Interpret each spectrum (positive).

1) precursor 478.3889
52.6291=10
59.0602=13
78.4011=9
88.1119=100 [C5H14N+]
121.2974=11
123.0804=9 [C8H11O+]
146.6765=9
Composition C29H52NO4+; not identified further. Class: Steroids and steroid derivatives. The spectrum may be mixed. Retention 16.1 min. Energy setting: 30.

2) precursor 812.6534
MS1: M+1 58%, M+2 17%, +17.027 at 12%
93.9981=3
157.2031=2
184.0732=100 [C5H15NO4P+]
674.1182=2
684.1912=2
Ion formula probably C47H91NO7P+. Class: Glycerophospholipids. Retention 16.2 min. Energy setting: 30.

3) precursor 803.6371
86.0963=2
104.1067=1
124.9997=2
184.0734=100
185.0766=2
Probably PC 37:1, C45H88NO8P, as [M+H]+. The selected precursor is its M+1 isotope peak. The spectrum may be mixed. Retention 16.2 min. Energy setting: 30.

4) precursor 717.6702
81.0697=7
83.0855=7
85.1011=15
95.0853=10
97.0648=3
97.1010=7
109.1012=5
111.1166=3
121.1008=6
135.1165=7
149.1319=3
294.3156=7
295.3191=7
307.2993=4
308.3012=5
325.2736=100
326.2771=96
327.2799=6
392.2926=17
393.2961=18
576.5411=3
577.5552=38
Fragments with one fitting formula: 135.1165 C10H15+, 121.1008 C9H13+, 97.1010 C7H13+, 95.0853 C7H11+, 85.1011 C6H13+, 83.0855 C6H11+, 81.0697 C6H9+. The spectrum may be mixed. Retention 16.2 min. Energy setting: 30.

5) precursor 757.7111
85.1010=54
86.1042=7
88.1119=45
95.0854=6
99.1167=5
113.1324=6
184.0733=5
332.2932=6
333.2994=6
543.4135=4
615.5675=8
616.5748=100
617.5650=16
Fragments with one fitting formula: 113.1324 C8H17+, 99.1167 C7H15+, 95.0854 C7H11+, 88.1119 C5H14N+, 85.1010 C6H13+. The spectrum may be mixed. Retention 16.1 min. Energy setting: 30.

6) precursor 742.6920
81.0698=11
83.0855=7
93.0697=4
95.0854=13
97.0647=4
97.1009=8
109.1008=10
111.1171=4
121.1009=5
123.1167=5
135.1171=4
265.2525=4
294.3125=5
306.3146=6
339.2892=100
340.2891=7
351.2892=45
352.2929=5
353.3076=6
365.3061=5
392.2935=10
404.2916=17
Formula candidates: C45H92NO6+, score 0.91. Top candidate: [M+NH4]+ of C45H88O6. Under C45H92NO6+: main product ions: 351.2892 C22H39O3+, 339.2892 C21H39O3+, 306.3146 C21H40N+, 135.1171 C10H15+, 123.1167 C9H15+, 121.1009 C9H13+, 109.1008 C8H13+, 97.1009 C7H13+, 95.0854 C7H11+, 83.0855 C6H11+, 81.0698 C6H9+. The spectrum may be mixed. Retention 16.2 min. Energy setting: 30.

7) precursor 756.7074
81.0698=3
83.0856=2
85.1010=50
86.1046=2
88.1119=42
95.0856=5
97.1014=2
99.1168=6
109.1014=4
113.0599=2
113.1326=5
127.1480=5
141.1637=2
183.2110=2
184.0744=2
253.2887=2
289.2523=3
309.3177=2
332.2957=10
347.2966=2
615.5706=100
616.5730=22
Formula candidates: C46H94NO6+, score 0.62. Under C46H94NO6+: main product ions: 127.1480 C9H19+, 113.1326 C8H17+, 99.1168 C7H15+, 95.0856 C7H11+, 85.1010 C6H13+. The spectrum may be mixed. Retention 16.1 min. Energy setting: 30.

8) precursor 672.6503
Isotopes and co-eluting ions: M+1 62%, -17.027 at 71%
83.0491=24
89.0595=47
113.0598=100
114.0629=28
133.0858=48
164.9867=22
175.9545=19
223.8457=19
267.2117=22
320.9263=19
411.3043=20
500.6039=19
Fragments with one fitting formula: 133.0858 C6H13O3+, 113.0598 C6H9O2+, 89.0595 C4H9O2+, 83.0491 C5H7O+. Retention 16.1 min. Energy setting: 30.

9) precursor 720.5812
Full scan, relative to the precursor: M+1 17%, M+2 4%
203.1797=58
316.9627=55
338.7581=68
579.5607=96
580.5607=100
Ion formula probably C40H81NO7P+. The selected precursor is its M+2 isotope peak. Retention 16.2 min. Energy setting: 30.

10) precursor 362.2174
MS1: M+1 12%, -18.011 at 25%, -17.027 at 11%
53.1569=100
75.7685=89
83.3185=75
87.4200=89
Composition C17H32NO7+; not identified further. This scan alone may not settle the call. Some main peaks are unassigned, so the spectrum may be mixed. Retention 16.2 min. Energy setting: 30.

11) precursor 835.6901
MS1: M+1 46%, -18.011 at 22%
124.9998=2
130.5325=2
137.3394=2
184.0732=100 [C5H15NO4P+]
393.4326=2
Ion formula probably C46H96N2O8P+. Class: Glycerophospholipids. Retention 16.2 min. Energy setting: 30.

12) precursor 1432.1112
325.2733=100 [C20H37O3+]
392.2920=23 [C20H43NO4P+]
1289.1031=13
Ion formula probably C80H157N2O14P2+. Retention 16.2 min. Energy setting: 30.

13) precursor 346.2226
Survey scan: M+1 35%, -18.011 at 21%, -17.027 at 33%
88.1114=90 [C5H14N+]
98.0360=100
117.7812=85
123.2233=92
Ion formula probably C17H32NO6+. This scan alone may not settle the call. Retention 16.1 min. Energy setting: 30.
Chance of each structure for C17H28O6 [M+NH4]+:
- C=CC(=O)OCCCOCC(C)(C)COCCCOC(=O)C=C (0.11)
- other (0.89)

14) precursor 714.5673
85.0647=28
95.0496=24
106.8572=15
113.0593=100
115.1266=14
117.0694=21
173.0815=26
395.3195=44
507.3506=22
Fragments with one fitting formula: 173.0815 C9H9N4+, 117.0694 C9H9+, 113.0593 C6H9O2+, 85.0647 C5H9O+. The spectrum may be mixed. Retention 16.2 min. Energy setting: 30.

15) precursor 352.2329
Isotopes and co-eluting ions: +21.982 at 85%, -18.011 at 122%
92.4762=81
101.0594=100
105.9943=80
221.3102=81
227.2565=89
Ion formula probably C16H34NO7+. This scan alone may not settle the call. Some main peaks are unassigned, so the spectrum may be mixed. Retention 16.2 min. Energy setting: 30.

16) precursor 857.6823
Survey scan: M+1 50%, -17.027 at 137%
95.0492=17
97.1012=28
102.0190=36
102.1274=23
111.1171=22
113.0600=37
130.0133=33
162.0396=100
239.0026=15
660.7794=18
Fragments with one fitting formula: 113.0600 C6H9O2+, 111.1171 C8H15+, 102.1274 C6H16N+, 97.1012 C7H13+, 95.0492 C6H7O+. Retention 16.2 min. Energy setting: 30.

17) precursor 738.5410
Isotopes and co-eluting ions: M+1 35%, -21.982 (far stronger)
83.0854=10 [C6H11+]
95.0857=16 [C7H11+]
109.1024=10
111.1162=10 [C8H15+]
120.9659=50
121.1017=18 [C9H13+]
135.1172=14 [C10H15+]
139.8518=10
145.9975=14 [C2H6NNaO3P+]
164.0082=100 [C2H8NNaO4P+]
307.2996=31 [C21H39O+]
414.2742=9 [C20H42NNaO4P+]
427.2229=20
556.5840=9
575.5422=24
597.5234=13
695.4979=98 [C38H73NaO7P+ (C2H5N lost)]
738.5411=38 [C40H78NNaO7P+ precursor]
Likely formula C40H78NO7P ([M+Na]+, ion C40H78NNaO7P+). Class: Glycerophospholipids. Retention 16.2 min. Energy setting: 30.

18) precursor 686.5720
81.0698=9 [C6H9+]
83.0492=10 [C5H7O+]
85.0646=13 [C5H9O+]
95.0491=18 [C6H7O+]
95.0858=7 [C7H11+]
108.9223=5
109.1009=8 [C8H13+]
113.0594=100 [C6H9O2+]
121.1008=7 [C9H13+]
124.1008=6
128.1720=6
173.0807=43 [C8H13O4+]
201.1634=8 [C15H21+]
335.3589=6
367.3202=47 [C23H43O3+]
524.8696=6
524.9742=6
Ion formula probably C43H76NO5+. The spectrum may be mixed. Retention 16.2 min. Energy setting: 30.

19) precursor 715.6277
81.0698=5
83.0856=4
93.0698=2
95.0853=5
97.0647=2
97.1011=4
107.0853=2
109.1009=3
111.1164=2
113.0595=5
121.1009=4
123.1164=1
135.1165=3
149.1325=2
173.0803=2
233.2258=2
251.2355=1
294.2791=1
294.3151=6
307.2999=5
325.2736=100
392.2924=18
Ion formula probably C42H84NO7+. The selected precursor is its M+1 isotope peak. The spectrum may be mixed. Retention 16.1 min. Energy setting: 30.

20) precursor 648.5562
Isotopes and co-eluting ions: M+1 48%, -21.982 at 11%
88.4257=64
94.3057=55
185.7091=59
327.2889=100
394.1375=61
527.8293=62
Likely formula C40H70O5 ([M+NH4]+, ion C40H74NO5+). Some main peaks are unassigned, so the spectrum may be mixed. Retention 16.1 min. Energy setting: 30.

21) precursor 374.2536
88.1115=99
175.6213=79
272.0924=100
Ion formula probably C19H36NO6+. This scan alone may not settle the call. Some main peaks are unassigned, so the spectrum may be mixed. The spectrum may be mixed. Retention 16.1 min. Energy setting: 30.

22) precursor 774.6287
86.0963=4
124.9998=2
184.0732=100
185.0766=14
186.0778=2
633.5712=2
Tentatively the lipid PC O-36:2 (C44H86NO7P, [M+H]+). The selected precursor is its M+2 isotope peak. The spectrum may be mixed. Retention 16.1 min. Energy setting: 30.

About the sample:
Mass spectrometer: Thermo Orbitrap ID-X Tribrid
Study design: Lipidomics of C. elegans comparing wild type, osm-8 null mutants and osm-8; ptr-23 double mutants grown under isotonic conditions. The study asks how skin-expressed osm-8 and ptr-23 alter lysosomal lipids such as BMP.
Run type: pooled QC
Method: positive mode lipidomics, C18
Sample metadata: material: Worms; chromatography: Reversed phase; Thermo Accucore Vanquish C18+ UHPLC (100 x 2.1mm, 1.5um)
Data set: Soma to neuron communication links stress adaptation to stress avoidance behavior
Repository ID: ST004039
